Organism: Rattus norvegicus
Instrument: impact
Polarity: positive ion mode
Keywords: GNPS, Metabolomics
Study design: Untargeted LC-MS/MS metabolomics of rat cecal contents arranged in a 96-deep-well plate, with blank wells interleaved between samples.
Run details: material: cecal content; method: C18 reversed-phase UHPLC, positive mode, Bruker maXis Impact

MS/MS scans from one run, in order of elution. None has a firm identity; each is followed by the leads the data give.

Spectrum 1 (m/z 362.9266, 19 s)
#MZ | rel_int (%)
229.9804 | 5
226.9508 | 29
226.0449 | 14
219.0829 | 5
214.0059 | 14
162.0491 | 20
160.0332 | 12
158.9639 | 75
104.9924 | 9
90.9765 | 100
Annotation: Likely inorganic or metal-containing ion.

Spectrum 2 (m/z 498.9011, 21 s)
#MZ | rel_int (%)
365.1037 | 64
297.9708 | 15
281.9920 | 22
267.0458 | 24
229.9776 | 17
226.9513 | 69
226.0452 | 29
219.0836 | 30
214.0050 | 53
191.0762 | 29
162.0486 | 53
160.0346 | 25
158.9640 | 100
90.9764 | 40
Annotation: Reads as salt cluster ion (C7H3O10F6Na6+). A better scan would help confirm this.

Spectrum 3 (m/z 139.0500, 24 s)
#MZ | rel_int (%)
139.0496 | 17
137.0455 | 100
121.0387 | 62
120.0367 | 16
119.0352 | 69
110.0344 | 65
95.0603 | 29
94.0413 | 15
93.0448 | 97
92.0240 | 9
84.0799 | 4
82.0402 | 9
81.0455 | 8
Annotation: Likely Urocanic acid, O=C(O)C=Cc1cnc[nH]1 (C6H6N2O2, [M+H]+). Some main peaks are unassigned, so the spectrum may be mixed.

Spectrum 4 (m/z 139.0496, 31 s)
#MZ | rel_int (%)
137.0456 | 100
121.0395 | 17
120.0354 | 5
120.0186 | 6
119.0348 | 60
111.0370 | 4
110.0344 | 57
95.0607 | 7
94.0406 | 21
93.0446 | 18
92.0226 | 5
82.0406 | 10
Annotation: Likely Urocanic acid, O=C(O)C=Cc1cnc[nH]1 (C6H6N2O2, [M+H]+). Some main peaks are unassigned, so the spectrum may be mixed.

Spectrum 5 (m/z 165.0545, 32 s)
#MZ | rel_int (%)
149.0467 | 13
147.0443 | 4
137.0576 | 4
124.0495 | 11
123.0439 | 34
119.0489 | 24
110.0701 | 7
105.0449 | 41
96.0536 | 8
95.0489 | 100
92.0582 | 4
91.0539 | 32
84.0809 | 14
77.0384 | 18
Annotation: Mass differences fit C2H2O to 123.0439, CH2O2 to 119.0489, C2H2O3 to 91.0539. Fragments with one fitting formula: 123.0439 C7H7O2+, 91.0539 C7H7+, 77.0384 C6H5+. Formula: undetermined. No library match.

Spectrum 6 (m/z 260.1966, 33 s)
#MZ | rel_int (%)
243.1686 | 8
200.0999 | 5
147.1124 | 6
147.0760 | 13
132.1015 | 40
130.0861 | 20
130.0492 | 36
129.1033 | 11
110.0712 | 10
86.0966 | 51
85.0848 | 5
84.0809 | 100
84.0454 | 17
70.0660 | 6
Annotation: [M+H]+ of C12H25N3O3; probably H-Lys-Leu-OH, CC(C)CC(NC(=O)C(N)CCCCN)C(=O)O or a near isomer.
Possible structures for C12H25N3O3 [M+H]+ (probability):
9% Lysyl-Isoleucine, CCC(C)C(NC(=O)C(N)CCCCN)C(=O)O
5% isoleucyl-lysine, CCC(C)C(N)C(=O)NC(CCCCN)C(=O)O
5% H-Lys-Leu-OH, CC(C)CC(NC(=O)C(N)CCCCN)C(=O)O
3% 6-amino-2-(2-aminohexanoylamino)hexanoic acid, CCCCC(N)C(=O)NC(CCCCN)C(=O)O
78% not listed
Peak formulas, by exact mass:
243.1686 C12H23N2O3+ loss of NH3
147.1124 C6H15N2O2+ loss of C6H11NO
147.0760 C5H11N2O3+ loss of C7H15N
132.1015 C6H14NO2+ loss of C6H12N2O
130.0861 C6H12NO2+ loss of C6H14N2O
130.0492 C5H8NO3+ loss of C7H18N2
110.0712 C5H8N3+ loss of C7H18O3
86.0966 C5H12N+ loss of C7H14N2O3
84.0809 C5H10N+ loss of C7H16N2O3

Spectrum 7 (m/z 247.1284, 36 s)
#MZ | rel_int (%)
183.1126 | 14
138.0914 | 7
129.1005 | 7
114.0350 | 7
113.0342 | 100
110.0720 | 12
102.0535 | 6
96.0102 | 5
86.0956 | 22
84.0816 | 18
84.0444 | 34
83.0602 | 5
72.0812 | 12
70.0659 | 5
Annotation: Tentative composition C10H19N2O5+.
Peak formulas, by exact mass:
183.1126 C9H15N2O2+ loss of CH2O2 + H2O
138.0914 C8H12NO+ loss of C2H7NO4
113.0342 C4H5N2O2+ loss of C6H14O3
86.0956 C5H12N+ loss of C5H7NO5
84.0444 C4H6NO+ loss of C6H13NO4
83.0602 C4H7N2+ loss of C6H12O5
72.0812 C4H10N+ loss of C6H9NO5
70.0659 C4H8N+ loss of C6H11NO5

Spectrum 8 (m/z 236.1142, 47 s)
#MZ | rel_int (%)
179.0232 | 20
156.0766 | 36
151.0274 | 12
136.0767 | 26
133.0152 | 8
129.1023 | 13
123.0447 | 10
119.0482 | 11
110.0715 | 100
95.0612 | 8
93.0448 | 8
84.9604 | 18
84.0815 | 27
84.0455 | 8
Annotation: Tentative composition C10H14N5O2+.
Possible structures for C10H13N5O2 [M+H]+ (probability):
31% O=C(O)C(Cc1cnc[nH]1)NCc1cnc[nH]1
8% NC(Cc1cnc[nH]1)C(=O)OCc1cnc[nH]1
61% not listed
Peak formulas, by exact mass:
156.0766 C6H10N3O2+ loss of C4H4N2
110.0715 C5H8N3+ loss of C5H6N2O2
93.0448 C5H5N2+ loss of C5H9N3O2
84.0815 C5H10N+ loss of C5H4N4O2

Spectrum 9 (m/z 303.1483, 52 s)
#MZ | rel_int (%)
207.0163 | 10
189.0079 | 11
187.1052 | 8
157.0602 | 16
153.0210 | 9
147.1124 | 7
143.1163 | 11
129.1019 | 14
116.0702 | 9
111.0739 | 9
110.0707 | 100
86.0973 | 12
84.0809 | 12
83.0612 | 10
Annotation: Fragments with one fitting formula: 116.0702 C5H10NO2+, 84.0809 C5H10N+. Formula: undetermined. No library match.

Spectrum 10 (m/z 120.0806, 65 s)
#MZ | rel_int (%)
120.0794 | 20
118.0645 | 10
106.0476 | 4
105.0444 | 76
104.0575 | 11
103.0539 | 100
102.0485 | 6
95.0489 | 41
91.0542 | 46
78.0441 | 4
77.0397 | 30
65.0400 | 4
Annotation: Tentative composition C8H10N+. Possibly formed in the source.

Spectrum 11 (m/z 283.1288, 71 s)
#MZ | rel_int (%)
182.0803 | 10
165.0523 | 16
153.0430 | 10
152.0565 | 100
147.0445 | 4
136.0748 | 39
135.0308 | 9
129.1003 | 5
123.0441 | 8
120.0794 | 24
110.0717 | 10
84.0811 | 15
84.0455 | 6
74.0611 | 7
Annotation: Tentative composition C13H19N2O5+.
Possible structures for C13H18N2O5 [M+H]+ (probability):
22% Thr-Tyr, CC(O)C(N)C(=O)NC(Cc1ccc(O)cc1)C(=O)O
78% not listed
Peak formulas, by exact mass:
182.0803 C9H12NO3+ loss of C4H7NO2
152.0565 C7H8N2O2+•
147.0445 C9H7O2+ loss of C4H12N2O3
136.0748 C8H10NO+ loss of C5H9NO4
123.0441 C7H7O2+ loss of C6H12N2O3
84.0811 C5H10N+ loss of C8H9NO5

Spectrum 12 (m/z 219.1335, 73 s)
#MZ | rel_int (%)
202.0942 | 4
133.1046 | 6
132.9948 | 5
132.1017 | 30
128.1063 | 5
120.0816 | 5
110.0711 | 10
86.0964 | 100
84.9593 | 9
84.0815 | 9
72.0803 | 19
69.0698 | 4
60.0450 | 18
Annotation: Likely formula C9H18N2O4 ([M+H]+, ion C9H19N2O4+).
Possible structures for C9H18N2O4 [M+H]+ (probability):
30% Serylleucine, CC(C)CC(NC(=O)C(N)CO)C(=O)O
13% Ser-Ile, CCC(C)C(NC(=O)C(N)CO)C(=O)O
57% not listed
Peak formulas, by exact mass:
132.1017 C6H14NO2+ loss of C3H5NO2
128.1063 C7H14NO+ loss of C2H5NO3
86.0964 C5H12N+ loss of C4H7NO4
84.0815 C5H10N+ loss of C4H9NO4
72.0803 C4H10N+ loss of C5H9NO4
69.0698 C5H9+ loss of C4H10N2O4
60.0450 C2H6NO+ loss of C7H13NO3

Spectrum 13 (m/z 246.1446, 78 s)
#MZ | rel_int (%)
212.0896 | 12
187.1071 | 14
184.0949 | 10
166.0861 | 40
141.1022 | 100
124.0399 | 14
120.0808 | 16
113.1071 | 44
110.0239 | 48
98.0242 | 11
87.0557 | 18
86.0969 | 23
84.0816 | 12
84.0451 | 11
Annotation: [M+H]+ of C10H19N3O4; a weak lead is Asn-Leu, CC(C)CC(NC(=O)C(N)CC(N)=O)C(=O)O or something close to it.
Possible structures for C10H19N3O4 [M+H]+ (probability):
63% Asn-Leu, CC(C)CC(NC(=O)C(N)CC(N)=O)C(=O)O
4% Asparaginyl-Isoleucine, CCC(C)C(NC(=O)C(N)CC(N)=O)C(=O)O
33% not listed
Peak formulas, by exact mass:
187.1071 C8H15N2O3+ loss of C2H5NO
166.0861 C9H12NO2+ loss of CH8N2O2
141.1022 C7H13N2O+ loss of C3H7NO3
113.1071 C6H13N2+ loss of C4H7NO4
110.0239 C5H4NO2+ loss of C5H16N2O2
98.0242 C4H4NO2+ loss of C6H16N2O2
87.0557 C3H7N2O+ loss of C7H13NO3
86.0969 C5H12N+ loss of C5H8N2O4
84.0451 C4H6NO+ loss of C6H14N2O3

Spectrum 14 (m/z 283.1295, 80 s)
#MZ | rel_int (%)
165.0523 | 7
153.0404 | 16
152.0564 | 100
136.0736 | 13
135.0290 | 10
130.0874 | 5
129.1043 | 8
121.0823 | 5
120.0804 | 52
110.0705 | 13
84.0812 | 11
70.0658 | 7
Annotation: Tentative composition C13H19N2O5+.
Possible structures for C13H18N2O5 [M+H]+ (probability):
22% Thr-Tyr, CC(O)C(N)C(=O)NC(Cc1ccc(O)cc1)C(=O)O
78% not listed
Peak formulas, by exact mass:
153.0404 C7H7NO3+•
152.0564 C7H8N2O2+•
135.0290 C4H7O5+ loss of C9H12N2
84.0812 C5H10N+ loss of C8H9NO5
70.0658 C4H8N+

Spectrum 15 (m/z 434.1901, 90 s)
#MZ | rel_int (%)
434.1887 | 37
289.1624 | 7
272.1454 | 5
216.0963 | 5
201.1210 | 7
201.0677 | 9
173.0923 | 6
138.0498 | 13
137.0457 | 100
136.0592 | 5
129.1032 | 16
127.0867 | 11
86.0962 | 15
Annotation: Fragments with one fitting formula: 127.0867 C6H11N2O+, 86.0962 C5H12N+. Formula: undetermined. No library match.

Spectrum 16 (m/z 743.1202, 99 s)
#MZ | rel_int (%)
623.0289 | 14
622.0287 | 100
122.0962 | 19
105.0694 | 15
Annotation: Fragments with one fitting formula: 122.0962 C8H12N+, 105.0694 C8H9+. Formula: undetermined. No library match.

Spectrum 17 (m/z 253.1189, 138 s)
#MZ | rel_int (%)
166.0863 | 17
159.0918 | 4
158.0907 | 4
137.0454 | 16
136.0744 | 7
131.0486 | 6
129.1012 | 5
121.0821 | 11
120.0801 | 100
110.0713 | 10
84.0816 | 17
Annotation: [M+H]+ of C12H16N2O4; a weak lead is Ser-phe, NC(CO)C(=O)NC(Cc1ccccc1)C(=O)O or something close to it.
Possible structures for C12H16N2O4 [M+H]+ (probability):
34% Ser-phe, NC(CO)C(=O)NC(Cc1ccccc1)C(=O)O
66% not listed
Peak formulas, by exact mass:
166.0863 C9H12NO2+ loss of C3H5NO2
159.0918 C10H11N2+ loss of C2H6O4
136.0744 C8H10NO+ loss of C4H7NO3
131.0486 C9H7O+ loss of C3H10N2O3

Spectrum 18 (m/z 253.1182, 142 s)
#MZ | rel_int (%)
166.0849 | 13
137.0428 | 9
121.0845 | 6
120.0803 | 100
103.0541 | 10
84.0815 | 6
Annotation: [M+H]+ of C12H16N2O4; a weak lead is Ser-phe, NC(CO)C(=O)NC(Cc1ccccc1)C(=O)O or something close to it. Likely class: Carboxylic acids and derivatives.
Possible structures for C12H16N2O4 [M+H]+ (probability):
67% Ser-phe, NC(CO)C(=O)NC(Cc1ccccc1)C(=O)O
33% not listed
Peak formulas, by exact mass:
166.0849 C9H12NO2+ loss of C3H5NO2
103.0541 C8H7+ loss of C4H10N2O4

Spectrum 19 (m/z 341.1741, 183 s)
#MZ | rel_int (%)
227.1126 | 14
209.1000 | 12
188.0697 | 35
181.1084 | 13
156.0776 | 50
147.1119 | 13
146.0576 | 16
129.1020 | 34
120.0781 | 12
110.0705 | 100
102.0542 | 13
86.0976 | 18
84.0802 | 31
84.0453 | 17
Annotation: Fragments with one fitting formula: 147.1119 C6H15N2O2+, 110.0705 C5H8N3+, 102.0542 C4H8NO2+, 84.0802 C5H10N+. Formula: undetermined. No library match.

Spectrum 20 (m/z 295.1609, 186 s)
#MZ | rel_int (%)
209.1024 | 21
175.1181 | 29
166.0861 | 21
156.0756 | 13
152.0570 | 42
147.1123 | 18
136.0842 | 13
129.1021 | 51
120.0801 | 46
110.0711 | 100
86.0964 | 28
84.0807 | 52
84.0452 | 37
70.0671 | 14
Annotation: Fragments with one fitting formula: 86.0964 C5H12N+, 84.0807 C5H10N+. Formula: undetermined. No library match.

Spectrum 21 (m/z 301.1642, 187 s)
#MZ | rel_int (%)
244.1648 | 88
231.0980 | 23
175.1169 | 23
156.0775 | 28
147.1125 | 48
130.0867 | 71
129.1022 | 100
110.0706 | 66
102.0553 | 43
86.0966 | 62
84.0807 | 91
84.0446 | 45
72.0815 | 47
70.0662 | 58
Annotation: Fragments with one fitting formula: 130.0867 C6H12NO2+, 110.0706 C5H8N3+, 102.0553 C4H8NO2+, 86.0966 C5H12N+, 84.0807 C5H10N+, 84.0446 C4H6NO+, 72.0815 C4H10N+. Formula: undetermined. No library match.

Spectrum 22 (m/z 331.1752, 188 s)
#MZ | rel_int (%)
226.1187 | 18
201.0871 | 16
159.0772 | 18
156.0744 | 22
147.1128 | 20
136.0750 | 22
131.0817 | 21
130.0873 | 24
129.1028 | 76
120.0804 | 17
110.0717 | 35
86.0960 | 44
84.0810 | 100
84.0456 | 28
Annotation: Fragments with one fitting formula: 86.0960 C5H12N+, 84.0810 C5H10N+. Candidate ion formulas, none certain: C17H23N4O3+ (65% of fragment height). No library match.

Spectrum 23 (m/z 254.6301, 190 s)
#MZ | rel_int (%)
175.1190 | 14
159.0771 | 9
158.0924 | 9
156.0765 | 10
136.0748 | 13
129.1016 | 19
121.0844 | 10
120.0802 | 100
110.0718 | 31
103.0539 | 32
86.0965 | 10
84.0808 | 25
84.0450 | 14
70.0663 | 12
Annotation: Formula: undetermined. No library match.

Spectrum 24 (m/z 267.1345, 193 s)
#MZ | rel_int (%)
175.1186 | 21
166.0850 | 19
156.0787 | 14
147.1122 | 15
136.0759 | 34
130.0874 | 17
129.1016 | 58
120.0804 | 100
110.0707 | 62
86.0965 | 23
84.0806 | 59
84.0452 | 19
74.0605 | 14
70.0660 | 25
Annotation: Tentative composition C13H19N2O4+.
Peak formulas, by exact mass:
166.0850 C9H12NO2+ loss of C4H7NO2
147.1122 C6H15N2O2+ loss of C7H4O2
136.0759 C8H10NO+ loss of C5H9NO3
86.0965 C5H12N+ loss of C8H7NO4
84.0806 C5H10N+ loss of C8H9NO4
74.0605 C3H8NO+ loss of C10H11NO3

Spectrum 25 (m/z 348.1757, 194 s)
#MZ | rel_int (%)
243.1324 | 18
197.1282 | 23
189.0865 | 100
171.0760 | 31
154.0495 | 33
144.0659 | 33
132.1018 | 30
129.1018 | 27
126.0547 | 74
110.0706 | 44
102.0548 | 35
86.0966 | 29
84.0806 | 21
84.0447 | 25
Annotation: [M+H]+ of C14H25N3O7; a weak lead is Ser-Glu-Ile, CCC(C)C(NC(=O)C(CCC(=O)O)NC(=O)C(N)CO)C(=O)O or something close to it.
Possible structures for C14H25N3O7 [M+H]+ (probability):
12% Ser-Glu-Leu, CC(C)CC(NC(=O)C(CCC(=O)O)NC(=O)C(N)CO)C(=O)O
10% Ser-Glu-Ile, CCC(C)C(NC(=O)C(CCC(=O)O)NC(=O)C(N)CO)C(=O)O
78% not listed
Peak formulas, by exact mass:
243.1324 C11H19N2O4+ loss of C3H7NO3
197.1282 C10H17N2O2+ loss of C4H9NO5
189.0865 C7H13N2O4+ loss of C7H13NO3
171.0760 C7H11N2O3+ loss of C7H15NO4
154.0495 C7H8NO3+ loss of C7H18N2O4
144.0659 C6H10NO3+
132.1018 C6H14NO2+
126.0547 C6H8NO2+
110.0706 C5H8N3+
102.0548 C4H8NO2+
86.0966 C5H12N+
84.0806 C5H10N+
84.0447 C4H6NO+

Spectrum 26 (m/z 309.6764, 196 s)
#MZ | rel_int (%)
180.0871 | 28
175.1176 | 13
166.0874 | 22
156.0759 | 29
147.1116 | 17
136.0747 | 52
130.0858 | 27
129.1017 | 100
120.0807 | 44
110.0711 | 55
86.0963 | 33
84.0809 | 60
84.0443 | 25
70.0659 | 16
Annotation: Fragments with one fitting formula: 86.0963 C5H12N+, 84.0809 C5H10N+, 84.0443 C4H6NO+, 70.0659 C4H8N+. Formula: undetermined. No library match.

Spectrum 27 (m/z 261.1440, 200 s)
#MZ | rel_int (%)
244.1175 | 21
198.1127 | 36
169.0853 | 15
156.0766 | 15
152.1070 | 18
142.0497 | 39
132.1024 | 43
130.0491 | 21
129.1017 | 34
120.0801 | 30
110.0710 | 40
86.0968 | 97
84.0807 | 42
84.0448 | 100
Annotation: [M+H]+ of C11H20N2O5; probably gamma-Glutamylleucine, CC(C)CC(NC(=O)CCC(N)C(=O)O)C(=O)O or a near isomer. Likely class: Carboxylic acids and derivatives. A better scan would help confirm this.
Possible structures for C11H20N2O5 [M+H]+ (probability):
43% gamma-Glutamylleucine, CC(C)CC(NC(=O)CCC(N)C(=O)O)C(=O)O
4% gamma-Glu-Ile, CCC(C)C(NC(=O)CCC(N)C(=O)O)C(=O)O
3% CC(C)CC(NC(CCC(N)=O)C(=O)O)C(=O)O
3% Glu-Leu, CC(C)CC(NC(=O)C(N)CCC(=O)O)C(=O)O
47% not listed
Peak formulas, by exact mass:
244.1175 C11H18NO5+ loss of NH3
198.1127 C10H16NO3+ loss of CH5NO2
169.0853 C9H13O3+ loss of C2H8N2O2
152.1070 C9H14NO+ loss of C2H7NO4
142.0497 C6H8NO3+ loss of C5H13NO2
132.1024 C6H14NO2+ loss of C5H7NO3
130.0491 C5H8NO3+ loss of C6H13NO2
86.0968 C5H12N+ loss of C6H9NO5
84.0807 C5H10N+ loss of C6H11NO5
84.0448 C4H6NO+ loss of C7H15NO4

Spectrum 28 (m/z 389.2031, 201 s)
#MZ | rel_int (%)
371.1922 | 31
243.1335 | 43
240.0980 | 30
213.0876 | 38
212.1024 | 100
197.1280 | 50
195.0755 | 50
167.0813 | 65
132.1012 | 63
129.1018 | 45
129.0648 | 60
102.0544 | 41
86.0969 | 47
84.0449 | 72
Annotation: [M+H]+ of C16H28N4O7; a weak lead is Glu-Gln-Leu, CC(C)CC(NC(=O)C(CCC(N)=O)NC(=O)C(N)CCC(=O)O)C(=O)O or something close to it.
Possible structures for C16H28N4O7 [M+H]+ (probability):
19% Glu-Gln-Leu, CC(C)CC(NC(=O)C(CCC(N)=O)NC(=O)C(N)CCC(=O)O)C(=O)O
6% Gln-Glu-Ile, CCC(C)C(NC(=O)C(CCC(=O)O)NC(=O)C(N)CCC(N)=O)C(=O)O
5% Gln-Glu-Leu, CC(C)CC(NC(=O)C(CCC(=O)O)NC(=O)C(N)CCC(N)=O)C(=O)O
4% Glu-Gln-Ile, CCC(C)C(NC(=O)C(CCC(N)=O)NC(=O)C(N)CCC(=O)O)C(=O)O
66% not listed
Peak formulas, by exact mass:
371.1922 C16H27N4O6+ loss of H2O
243.1335 C11H19N2O4+ loss of C5H10N2O3
240.0980 C10H14N3O4+ loss of C6H15NO3
213.0876 C12H11N3O+•
212.1024 C9H14N3O3+ loss of C7H15NO4
197.1280 C10H17N2O2+ loss of C6H12N2O5
195.0755 C9H11N2O3+ loss of C7H18N2O4
167.0813 C8H11N2O2+
132.1012 C6H14NO2+
129.0648 C5H9N2O2+
102.0544 C4H8NO2+
86.0969 C5H12N+
84.0449 C4H6NO+

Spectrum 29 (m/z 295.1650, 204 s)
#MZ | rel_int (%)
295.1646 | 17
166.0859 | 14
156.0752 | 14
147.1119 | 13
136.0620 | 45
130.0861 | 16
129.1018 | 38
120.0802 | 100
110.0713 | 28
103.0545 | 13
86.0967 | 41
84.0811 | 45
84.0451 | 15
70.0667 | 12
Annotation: Tentative composition C15H23N2O4+.
Possible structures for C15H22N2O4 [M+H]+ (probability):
7% H-Leu-Tyr-OH, CC(C)CC(N)C(=O)NC(Cc1ccc(O)cc1)C(=O)O
5% 2-(6-aminohexanoylamino)-3-(4-hydroxyphenyl)propanoic acid, NCCCCCC(=O)NC(Cc1ccc(O)cc1)C(=O)O
88% not listed
Peak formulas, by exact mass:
295.1646 C15H23N2O4+ precursor
166.0859 C9H12NO2+ loss of C6H11NO2
147.1119 C6H15N2O2+ loss of C9H8O2
136.0620 C7H8N2O+•
130.0861 C6H12NO2+ loss of C9H11NO2
103.0545 C8H7+ loss of C7H16N2O4
86.0967 C5H12N+
84.0811 C5H10N+
84.0451 C4H6NO+
